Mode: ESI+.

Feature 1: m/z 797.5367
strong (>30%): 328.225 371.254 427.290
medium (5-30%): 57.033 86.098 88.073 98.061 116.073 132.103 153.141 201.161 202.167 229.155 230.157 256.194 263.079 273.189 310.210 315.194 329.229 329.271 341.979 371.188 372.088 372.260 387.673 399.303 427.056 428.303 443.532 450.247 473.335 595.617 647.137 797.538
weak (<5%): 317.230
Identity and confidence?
By mass alone: 132.103 C6H14NO2+, 57.033 C3H5O+. Formula: undetermined. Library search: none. tR 5.0 min.

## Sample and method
Source: Porites
Mass spectrometer: maXis
Study design: Coral (Porites) samples were collected to allow 3D visualization of the coral metabolome.
Material: coral tissue
Title: 3D Coral Metabolomics
